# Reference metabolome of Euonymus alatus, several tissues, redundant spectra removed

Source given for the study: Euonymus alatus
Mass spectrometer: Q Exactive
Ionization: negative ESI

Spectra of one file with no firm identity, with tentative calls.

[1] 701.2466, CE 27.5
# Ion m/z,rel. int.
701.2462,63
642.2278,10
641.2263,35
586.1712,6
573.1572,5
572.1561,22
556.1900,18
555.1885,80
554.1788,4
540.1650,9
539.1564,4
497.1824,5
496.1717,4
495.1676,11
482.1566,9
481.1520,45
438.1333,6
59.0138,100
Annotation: Mass differences fit C2H4O2 to 641.2263, C6H10O4 to 555.1885. Candidate ion formulas, none certain: C35H40F2N2O9P-, score 0.81. If right, neutral C35H41F2N2O9P, [M-H]-. If C35H40F2N2O9P-: assigned ions: 641.2263 C33H36F2N2O7P-, 540.1650 C32H24F2NO5-, 59.0138 C2H3O2-.

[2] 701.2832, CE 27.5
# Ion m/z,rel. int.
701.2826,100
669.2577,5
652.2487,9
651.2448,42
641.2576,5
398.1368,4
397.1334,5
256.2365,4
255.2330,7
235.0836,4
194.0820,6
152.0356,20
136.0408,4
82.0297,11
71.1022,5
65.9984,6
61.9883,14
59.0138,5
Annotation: Mass differences fit CH4O to 669.2577. By mass alone: 82.0297 C4H4NO-, 59.0138 C2H3O2-. Candidate ion formulas, none certain: C35H40F3N4O8-, score 0.31.

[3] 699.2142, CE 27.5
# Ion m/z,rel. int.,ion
699.2133,28,C31H39O18- (precursor)
581.1858,12,
419.1347,48,C21H23O9-
371.1136,6,C20H19O7-
224.0648,6,
223.0610,100,C11H11O5-
208.0376,41,C10H8O5-•
195.0662,28,C10H11O4-
193.0142,17,C9H5O5-
179.0712,8,C10H11O3-
165.0557,58,C9H9O3-
164.0479,27,C9H8O3-•
163.0404,6,C9H7O3-
152.0115,7,
150.0323,49,C8H6O3-•
149.0244,42,C8H5O3-
122.0376,7,
121.0296,6,C7H5O2-
Annotation: Likely formula C31H40O18 ([M-H]-, ion C31H39O18-). (p = 0.77)

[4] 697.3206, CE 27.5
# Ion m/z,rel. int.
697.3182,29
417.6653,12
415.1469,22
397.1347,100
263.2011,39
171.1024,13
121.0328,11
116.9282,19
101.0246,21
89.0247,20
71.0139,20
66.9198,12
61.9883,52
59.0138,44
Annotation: By mass alone: 101.0246 C4H5O3-, 89.0247 C3H5O3-, 71.0139 C3H3O2-, 59.0138 C2H3O2-. Possible markers: 89.0247 (lactate).

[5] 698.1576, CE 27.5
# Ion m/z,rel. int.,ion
636.1659,18,
635.1616,100,
489.1039,5,C23H21O12-
447.0924,9,
446.0852,21,C21H18O11-•
302.0375,3,
301.0352,42,C15H9O7-
300.0255,11,
299.0197,78,
271.0248,39,
255.0296,4,
151.0039,3,
61.9883,18,
Annotation: Best ion formula, uncertain: C29H32NO19-. (p = 0.69)

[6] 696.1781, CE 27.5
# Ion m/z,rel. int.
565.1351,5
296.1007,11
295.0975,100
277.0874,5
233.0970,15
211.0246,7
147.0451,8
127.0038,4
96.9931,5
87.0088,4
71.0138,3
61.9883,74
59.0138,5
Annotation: Candidate ion formulas, none certain: C30H34NO18-, score 0.86. If C30H34NO18-: peaks explained: 565.1351 C29H25O12-, 295.0975 C18H15O4-, 277.0874 C18H13O3-, 233.0970 C17H13O-, 211.0246 C9H7O6-, 147.0451 C9H7O2-, 96.9931 C4HO3-, 59.0138 C2H3O2-.

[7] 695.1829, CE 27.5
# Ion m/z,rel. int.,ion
695.1805,12,C31H35O18- (precursor)
550.1283,14,
549.1249,100,C25H25O14-
431.0956,4,
430.0907,11,C21H18O10-•
286.0439,3,
285.0402,39,
284.0320,36,
283.0248,71,
256.0346,5,
255.0298,45,
227.0350,10,C13H7O4-
Annotation: [M-H]- of C31H36O18; a weak lead is CC1OC(Oc2cc(O)c3c(=O)c(OC4OC(CO)C(O)C4OC4OCC(O)C(O)C4O)c(-c4ccc(O)cc4)oc3c2)C(O)C(O)C1O or something close to it. Class: Flavonoids. (p = 0.51).
Ranked candidates for C31H36O18 [M-H]-: CC1OC(Oc2cc(O)c3c(=O)c(OC4OC(CO)C(O)C4OC4OCC(O)C(O)C4O)c(-c4ccc(O)cc4)oc3c2)C(O)C(O)C1O, p=0.41; Kaempferol 3-apiosyl-(1->2)-arabinofuranoside-7-rhamnoside, CC1OC(Oc2cc(O)c3c(=O)c(OC4OC(CO)C(O)C4OC4OCC(O)(CO)C4O)c(-c4ccc(O)cc4)oc3c2)C(O)C(O)C1O, p=0.19; other, p=0.40

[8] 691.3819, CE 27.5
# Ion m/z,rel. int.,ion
691.3816,72,C34H60O12P- (precursor)
456.1706,7,
455.1686,89,C18H32O11P-
455.1084,7,
437.1572,5,
277.2171,4,
253.2175,22,C16H29O2-
227.1299,17,C12H19O4-
227.0319,5,
210.1213,4,
209.1182,100,C12H17O3-
171.0064,9,C3H8O6P-
163.1122,4,
152.9957,69,C3H6O5P-
83.0502,9,C5H7O-
81.0344,3,
78.9591,43,O3P-
61.9883,4,
Annotation: Best ion formula, uncertain: C34H60O12P-.

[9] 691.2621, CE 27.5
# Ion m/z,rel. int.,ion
349.1404,6,C17H21N2O6-
336.1279,9,
335.1247,100,C16H19N2O6-
317.1140,17,C16H17N2O5-
273.1243,19,C15H17N2O3-
257.0931,8,C14H13N2O3-
255.1145,4,
245.0932,5,C13H13N2O3-
230.1203,8,C14H16NO2-
229.0981,13,C13H13N2O2-
186.0925,3,
152.0717,3,
150.0561,9,C8H8NO2-
136.0767,9,C8H10NO-
136.0405,4,C7H6NO2-
122.0612,10,C7H8NO-
59.0138,4,
Annotation: Best ion formula, uncertain: C35H39N4O11-. (p = 0.51)

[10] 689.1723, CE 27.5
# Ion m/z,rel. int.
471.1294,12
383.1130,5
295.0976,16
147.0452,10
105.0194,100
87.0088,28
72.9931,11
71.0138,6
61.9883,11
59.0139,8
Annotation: By mass alone: 105.0194 C3H5O4-, 87.0088 C3H3O3-, 72.9931 C2HO3-, 71.0138 C3H3O2-, 59.0139 C2H3O2-.

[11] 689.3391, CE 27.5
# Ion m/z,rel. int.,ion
645.3494,5,C32H53O13- (CO2 lost)
604.3408,5,
603.3387,29,C30H51O12- (C3H2O3 lost)
586.3302,7,
585.3276,41,C30H49O11-
119.0348,5,C4H7O4-
113.0245,15,C5H5O3-
105.0194,10,C3H5O4-
101.0244,16,C4H5O3-
89.0245,15,C3H5O3-
87.0087,4,
85.0295,10,C4H5O2-
83.0138,4,C4H3O2-
73.0294,7,C3H5O2-
72.9930,5,C2HO3-
71.0138,27,C3H3O2-
61.9883,6,
59.0138,100,C2H3O2-
Annotation: Best ion formula, uncertain: C33H53O15-. (p = 0.83)

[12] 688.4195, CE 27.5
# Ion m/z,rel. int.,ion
688.4192,52,C35H63NO10P- (precursor)
408.1795,9,C17H31NO8P-
279.2327,17,
230.1474,6,
229.1444,100,C12H21O4-
211.1339,48,C12H19O3-
196.0381,8,C5H11NO5P-
167.1441,36,C11H19O-
140.0120,9,C2H7NO4P-
78.9591,23,O3P-
61.9882,3,
Annotation: Best ion formula, uncertain: C35H63NO10P-. Class: Glycerophospholipids. (p = 0.77)

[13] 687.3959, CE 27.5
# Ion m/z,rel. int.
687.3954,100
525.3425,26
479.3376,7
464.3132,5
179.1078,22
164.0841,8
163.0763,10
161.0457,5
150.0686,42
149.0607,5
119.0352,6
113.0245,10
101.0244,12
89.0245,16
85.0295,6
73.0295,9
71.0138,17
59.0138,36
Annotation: Mass differences fit C6H10O5 to 525.3425. By mass alone: 119.0352 C4H7O4-, 113.0245 C5H5O3-, 101.0244 C4H5O3-, 89.0245 C3H5O3-, 85.0295 C4H5O2-, 73.0295 C3H5O2-, 71.0138 C3H3O2-, 59.0138 C2H3O2-. Possible markers: 113.0245 (hexuronic acid or hexose fragment), 89.0245 (lactate).

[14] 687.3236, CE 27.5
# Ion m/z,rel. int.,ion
525.3431,20,C29H49O8-
179.1076,18,C11H15O2-
179.0560,12,C6H11O6-
164.0848,7,
163.0767,8,C10H11O2-
161.0459,9,C6H9O5-
150.0688,36,C9H10O2-•
119.0351,21,C4H7O4-
113.0246,27,C5H5O3-
101.0245,33,C4H5O3-
89.0245,58,C3H5O3-
87.0088,8,C3H3O3-
85.0295,13,C4H5O2-
83.0141,7,C4H3O2-
73.0295,15,C3H5O2-
72.9930,7,C2HO3-
71.0138,55,C3H3O2-
59.0138,100,C2H3O2-
Annotation: Likely formula C33H52O15 ([M-H]-, ion C33H51O15-). (p = 0.85)

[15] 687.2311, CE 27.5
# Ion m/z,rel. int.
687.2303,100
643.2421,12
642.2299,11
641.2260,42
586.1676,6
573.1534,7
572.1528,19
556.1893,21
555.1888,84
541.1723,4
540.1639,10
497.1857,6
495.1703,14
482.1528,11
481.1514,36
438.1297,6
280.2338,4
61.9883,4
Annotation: Mass differences fit CO2 to 643.2421, CH2O2 to 641.2260, C5H8O4 to 555.1888.
